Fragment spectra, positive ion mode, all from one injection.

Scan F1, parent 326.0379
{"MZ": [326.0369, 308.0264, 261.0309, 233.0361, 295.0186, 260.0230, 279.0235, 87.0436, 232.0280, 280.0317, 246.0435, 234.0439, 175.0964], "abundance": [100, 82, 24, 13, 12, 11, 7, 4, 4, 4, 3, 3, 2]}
Precursor loses H2O to 308.0264. Likely Urothion, CSc1c(C(O)CO)sc2nc3nc(N)[nH]c(=O)c3nc12 (C11H11N5O3S2, [M+H]+). Confidence 0.77. Retention time: 145 s.
Chance of each structure for C11H11N5O3S2 [M+H]+: Urothion, CSc1c(C(O)CO)sc2nc3nc(N)[nH]c(=O)c3nc12 77%; something else 23%

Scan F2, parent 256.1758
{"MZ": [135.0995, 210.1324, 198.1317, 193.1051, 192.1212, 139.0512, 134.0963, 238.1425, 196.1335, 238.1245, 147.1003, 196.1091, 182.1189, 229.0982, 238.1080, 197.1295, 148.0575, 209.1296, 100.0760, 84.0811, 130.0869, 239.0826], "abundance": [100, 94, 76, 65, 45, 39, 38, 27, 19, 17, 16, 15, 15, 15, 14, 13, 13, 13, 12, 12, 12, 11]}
Precursor loses C2H6O to 210.1324. Retention time: 132 s.

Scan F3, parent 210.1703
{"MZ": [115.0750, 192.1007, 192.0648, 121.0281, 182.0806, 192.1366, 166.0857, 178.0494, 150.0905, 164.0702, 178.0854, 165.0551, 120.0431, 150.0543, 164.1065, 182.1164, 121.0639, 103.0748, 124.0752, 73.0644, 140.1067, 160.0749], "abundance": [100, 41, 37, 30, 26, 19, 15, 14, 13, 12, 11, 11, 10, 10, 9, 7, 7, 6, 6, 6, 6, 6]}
Tentative composition C9H24NO4+. This ion alone may not settle the call. Retention time: 118 s.

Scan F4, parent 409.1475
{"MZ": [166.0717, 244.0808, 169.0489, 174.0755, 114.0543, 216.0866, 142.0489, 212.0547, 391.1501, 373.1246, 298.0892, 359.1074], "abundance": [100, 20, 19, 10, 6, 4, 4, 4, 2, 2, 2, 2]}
By mass alone: 166.0717 C6H8N5O+, 114.0543 C5H8NO2+. Formula candidates: C16H21N6O7+ (score 0.23, explains 92%). Retention time: 126 s.

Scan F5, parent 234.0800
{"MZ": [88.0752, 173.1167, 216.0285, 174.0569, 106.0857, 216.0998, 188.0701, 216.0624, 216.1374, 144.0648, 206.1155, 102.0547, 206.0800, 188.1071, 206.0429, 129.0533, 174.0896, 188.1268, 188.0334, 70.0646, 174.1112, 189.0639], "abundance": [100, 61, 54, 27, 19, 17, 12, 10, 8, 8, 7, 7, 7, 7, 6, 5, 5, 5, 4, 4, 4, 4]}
Precursor loses C2H4O2 to 174.0569. Tentative composition C9H16NO4S+. This scan alone may not settle the call. Retention time: 124 s.

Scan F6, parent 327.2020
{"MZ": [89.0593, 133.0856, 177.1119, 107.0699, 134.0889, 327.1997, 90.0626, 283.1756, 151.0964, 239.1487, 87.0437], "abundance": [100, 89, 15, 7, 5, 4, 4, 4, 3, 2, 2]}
Assigned ions: 177.1119 C8H17O4+, 133.0856 C6H13O3+, 89.0593 C4H9O2+. Likely heptaethylene glycol, OCCOCCOCCOCCOCCOCCOCCO or a close isomer (C14H30O8, [M+H]+). Confidence 0.80. Retention time: 155 s.
Chance of each structure for C14H30O8 [M+H]+: heptaethylene glycol, OCCOCCOCCOCCOCCOCCOCCO 42%; something else 58%

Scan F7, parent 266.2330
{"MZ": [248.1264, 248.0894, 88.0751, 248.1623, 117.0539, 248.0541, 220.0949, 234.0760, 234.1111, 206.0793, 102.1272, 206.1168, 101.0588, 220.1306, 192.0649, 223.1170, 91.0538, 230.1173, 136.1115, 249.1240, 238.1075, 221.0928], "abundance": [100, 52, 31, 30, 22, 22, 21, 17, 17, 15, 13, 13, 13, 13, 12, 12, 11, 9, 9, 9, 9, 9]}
By mass alone: 102.1272 C6H16N+. Retention time: 127 s.

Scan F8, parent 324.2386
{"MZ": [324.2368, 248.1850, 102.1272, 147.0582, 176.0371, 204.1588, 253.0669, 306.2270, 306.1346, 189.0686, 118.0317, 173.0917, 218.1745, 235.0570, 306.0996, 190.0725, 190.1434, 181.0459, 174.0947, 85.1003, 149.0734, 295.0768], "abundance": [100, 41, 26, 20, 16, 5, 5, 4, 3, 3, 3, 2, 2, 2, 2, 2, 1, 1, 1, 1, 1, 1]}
Fragments: 306.2270 C15H32NO5+, 248.1850 C12H26NO4+, 204.1588 C10H22NO3+, 102.1272 C6H16N+. Tentative composition C15H34NO6+. Confidence 0.68. Retention time: 127 s.
Chance of each structure for C15H33NO6 [M+H]+: CC(O)COCCN(CCOCC(C)O)CCOCC(C)O 11%; something else 89%

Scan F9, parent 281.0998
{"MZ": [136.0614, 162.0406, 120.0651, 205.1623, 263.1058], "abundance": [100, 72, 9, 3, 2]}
Peaks explained: 162.0406 C6H4N5O+, 136.0614 C5H6N5+, 120.0651 C4H10NO3+. [M+H]+ of C10H12N6O4; best candidate, uncertain: 3-hydroxy-2-(7H-purin-6-ylcarbamoylamino)butanoic acid, CC(O)C(NC(=O)Nc1ncnc2nc[nH]c12)C(=O)O. Confidence 0.66. Retention time: 125 s.
Chance of each structure for C10H12N6O4 [M+H]+: 3-hydroxy-2-(7H-purin-6-ylcarbamoylamino)butanoic acid, CC(O)C(NC(=O)Nc1ncnc2nc[nH]c12)C(=O)O 66%; something else 34%

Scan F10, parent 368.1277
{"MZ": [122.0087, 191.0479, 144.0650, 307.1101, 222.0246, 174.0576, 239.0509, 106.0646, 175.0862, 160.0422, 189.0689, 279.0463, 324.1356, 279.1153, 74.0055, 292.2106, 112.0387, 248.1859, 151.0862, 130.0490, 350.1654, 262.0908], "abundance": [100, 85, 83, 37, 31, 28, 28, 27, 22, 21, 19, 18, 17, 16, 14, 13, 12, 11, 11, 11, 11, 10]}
Precursor loses CO2 to 324.1356. C16H22N3O5S+; most likely C16H21N3O5S as [M+H]+. No structure assigned. This scan alone may not settle the call. Confidence 0.86. Retention time: 151 s.
Chance of each structure for C16H21N3O5S [M+H]+: CC1(C)SC(C(NC(=O)C(N)c2ccccc2)C(=O)O)NC1C(=O)O 31%; something else 69%

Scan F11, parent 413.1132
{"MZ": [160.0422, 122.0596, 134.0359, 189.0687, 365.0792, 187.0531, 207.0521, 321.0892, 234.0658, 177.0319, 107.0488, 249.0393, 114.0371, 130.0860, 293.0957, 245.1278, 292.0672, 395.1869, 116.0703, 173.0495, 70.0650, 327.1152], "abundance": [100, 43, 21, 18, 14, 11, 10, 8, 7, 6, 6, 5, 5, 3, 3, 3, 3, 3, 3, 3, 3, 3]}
Formula candidates: C16H21N4O7S+ (score 0.60, explains 94%). Top candidate: [M+H]+ of C16H20N4O7S. Under C16H21N4O7S+: fragment formulas: 160.0422 C6H10NO2S+, 122.0596 C7H8NO+. Retention time: 125 s.

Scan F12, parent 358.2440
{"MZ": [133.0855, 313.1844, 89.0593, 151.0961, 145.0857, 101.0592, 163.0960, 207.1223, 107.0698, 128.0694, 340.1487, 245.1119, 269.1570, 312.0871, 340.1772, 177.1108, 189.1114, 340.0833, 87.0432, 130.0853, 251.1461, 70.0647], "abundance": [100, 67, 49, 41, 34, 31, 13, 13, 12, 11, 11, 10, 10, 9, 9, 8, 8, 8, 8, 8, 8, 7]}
Precursor loses C2H7N to 313.1844. Fragment formulas: 313.1844 C13H29O8+, 133.0855 C6H13O3+, 89.0593 C4H9O2+. C15H36NO8+; most likely C15H32O8 as [M+NH4]+. No structure assigned. Confidence 0.81. Retention time: 143 s.

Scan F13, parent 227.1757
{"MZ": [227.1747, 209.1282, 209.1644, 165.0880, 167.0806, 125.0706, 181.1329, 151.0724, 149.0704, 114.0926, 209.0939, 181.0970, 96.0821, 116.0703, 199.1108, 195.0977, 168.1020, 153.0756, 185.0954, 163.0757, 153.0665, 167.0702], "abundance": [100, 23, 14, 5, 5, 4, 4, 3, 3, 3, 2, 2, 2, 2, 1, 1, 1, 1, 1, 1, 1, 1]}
Precursor loses H2O to 209.1644, C2H6O to 181.1329. Main product ions: 209.1644 C12H21N2O+, 181.1329 C10H17N2O+, 125.0706 C6H9N2O+, 116.0703 C5H10NO2+. Tentative composition C12H23N2O2+. Retention time: 137 s.

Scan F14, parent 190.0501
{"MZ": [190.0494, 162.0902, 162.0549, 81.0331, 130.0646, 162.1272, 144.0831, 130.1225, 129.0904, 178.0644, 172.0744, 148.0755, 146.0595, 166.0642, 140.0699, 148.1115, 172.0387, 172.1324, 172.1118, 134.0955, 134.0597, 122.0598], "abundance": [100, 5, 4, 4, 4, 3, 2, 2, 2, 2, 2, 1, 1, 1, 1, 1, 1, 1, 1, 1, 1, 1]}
Precursor loses H2O to 172.0387, CO to 162.0549, CO2 to 146.0595. Peaks explained: 162.0549 C9H8NO2+, 81.0331 C5H5O+. Tentative composition C10H8NO3+. Retention time: 146 s.

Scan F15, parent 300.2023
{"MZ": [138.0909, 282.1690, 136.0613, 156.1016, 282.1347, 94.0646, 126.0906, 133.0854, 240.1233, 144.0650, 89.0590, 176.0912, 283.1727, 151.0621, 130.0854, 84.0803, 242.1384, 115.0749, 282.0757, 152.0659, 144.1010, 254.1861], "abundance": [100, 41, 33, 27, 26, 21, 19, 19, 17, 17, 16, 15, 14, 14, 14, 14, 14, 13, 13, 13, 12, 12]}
Tentative composition C12H30NO7+. This scan alone may not settle the call. Confidence 0.84. Retention time: 136 s.

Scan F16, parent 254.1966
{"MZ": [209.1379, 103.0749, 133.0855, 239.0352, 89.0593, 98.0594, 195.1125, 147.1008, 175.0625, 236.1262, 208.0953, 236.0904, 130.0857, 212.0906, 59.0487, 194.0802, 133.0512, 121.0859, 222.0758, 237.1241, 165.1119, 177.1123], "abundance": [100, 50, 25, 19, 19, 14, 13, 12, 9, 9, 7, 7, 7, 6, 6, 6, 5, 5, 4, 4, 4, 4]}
Precursor loses C2H7N to 209.1379. C11H28NO5+; most likely C11H24O5 as [M+NH4]+. No structure assigned. This scan alone may not settle the call. Confidence 0.72. Retention time: 152 s.
Chance of each structure for C11H24O5 [M+NH4]+: 1-[2-[2-(2-ethoxyethoxy)ethoxy]ethoxy]-2-methoxyethane, CCOCCOCCOCCOCCOC 15%; something else 85%

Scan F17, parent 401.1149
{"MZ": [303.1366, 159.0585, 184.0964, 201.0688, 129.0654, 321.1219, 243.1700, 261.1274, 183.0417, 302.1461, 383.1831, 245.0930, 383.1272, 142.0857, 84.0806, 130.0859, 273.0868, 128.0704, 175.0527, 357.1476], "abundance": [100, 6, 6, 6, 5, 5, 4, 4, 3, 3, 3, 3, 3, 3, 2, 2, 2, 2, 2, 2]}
Precursor loses H3PO4 to 303.1366. Peaks explained: 303.1366 C13H23N2O4S+, 201.0688 C8H13N2O2S+, 184.0964 C9H14NO3+, 159.0585 C6H11N2OS+, 129.0654 C5H9N2O2+. [M+H]+ of C13H25N2O8PS; best candidate, uncertain: S-acetylphosphopantotheine, CC(=O)SCCNC(=O)CCNC(=O)C(O)C(C)(C)COP(=O)(O)O. Likely class: Carboxylic acids and derivatives. Confidence 0.63. Retention time: 148 s.
Chance of each structure for C13H25N2O8PS [M+H]+: S-acetylphosphopantotheine, CC(=O)SCCNC(=O)CCNC(=O)C(O)C(C)(C)COP(=O)(O)O 63%; something else 37%

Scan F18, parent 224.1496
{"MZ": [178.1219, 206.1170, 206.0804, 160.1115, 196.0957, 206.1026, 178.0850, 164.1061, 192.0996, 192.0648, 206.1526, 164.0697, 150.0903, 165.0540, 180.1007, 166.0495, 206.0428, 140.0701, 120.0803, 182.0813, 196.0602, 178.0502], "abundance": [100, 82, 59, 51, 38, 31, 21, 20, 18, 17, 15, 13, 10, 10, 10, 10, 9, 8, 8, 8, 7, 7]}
Not annotated. Retention time: 122 s.

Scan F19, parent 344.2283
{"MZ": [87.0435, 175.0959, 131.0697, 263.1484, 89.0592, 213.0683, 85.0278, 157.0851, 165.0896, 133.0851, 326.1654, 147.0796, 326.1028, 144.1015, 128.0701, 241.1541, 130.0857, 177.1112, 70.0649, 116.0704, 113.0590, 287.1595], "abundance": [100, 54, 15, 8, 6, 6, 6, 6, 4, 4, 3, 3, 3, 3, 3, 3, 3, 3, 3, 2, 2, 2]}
Assigned ions: 175.0959 C8H15O4+, 131.0697 C6H11O3+, 87.0435 C4H7O2+. Likely heptaethylene glycol, OCCOCCOCCOCCOCCOCCOCCO (C14H30O8, [M+NH4]+). Confidence 0.79. Retention time: 144 s.
Chance of each structure for C14H30O8 [M+NH4]+: heptaethylene glycol, OCCOCCOCCOCCOCCOCCOCCO 79%; something else 21%

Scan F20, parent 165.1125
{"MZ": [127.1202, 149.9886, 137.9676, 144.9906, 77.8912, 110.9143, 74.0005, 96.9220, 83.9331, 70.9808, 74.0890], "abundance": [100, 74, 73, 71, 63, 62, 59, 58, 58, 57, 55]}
Ion formula C7H17O4+; adduct and structure open. This scan alone may not settle the call. Retention time: 118 s.

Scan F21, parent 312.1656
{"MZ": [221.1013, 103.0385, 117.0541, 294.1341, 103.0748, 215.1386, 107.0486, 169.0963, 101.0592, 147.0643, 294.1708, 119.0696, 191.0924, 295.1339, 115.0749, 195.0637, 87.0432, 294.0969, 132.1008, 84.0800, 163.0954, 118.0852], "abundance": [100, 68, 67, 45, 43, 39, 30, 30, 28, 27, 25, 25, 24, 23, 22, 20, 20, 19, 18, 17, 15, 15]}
Precursor loses C3H9NO2 to 221.1013, C6H12O6 to 132.1008. Fragments: 221.1013 C9H17O6+, 117.0541 C5H9O3+, 107.0486 C7H7O+, 103.0748 C5H11O2+, 103.0385 C4H7O3+, 101.0592 C5H9O2+. C12H26NO8+; most likely C12H22O8 as [M+NH4]+. No structure assigned. Confidence 0.73. Retention time: 137 s.
Chance of each structure for C12H22O8 [M+NH4]+: CCOC(=O)COCCOCCOCCOCC(=O)O 7%; COC(=O)CCOCCOCCOCCOCC(=O)O 3%; something else 90%

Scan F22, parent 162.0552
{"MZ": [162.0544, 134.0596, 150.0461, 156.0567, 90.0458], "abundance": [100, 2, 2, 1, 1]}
Precursor loses CO to 134.0596. Tentative composition C9H8NO2+. Retention time: 150 s.

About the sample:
Source given for the study: environmental samples
Acquired on: LTQ Orbitrap Elite
This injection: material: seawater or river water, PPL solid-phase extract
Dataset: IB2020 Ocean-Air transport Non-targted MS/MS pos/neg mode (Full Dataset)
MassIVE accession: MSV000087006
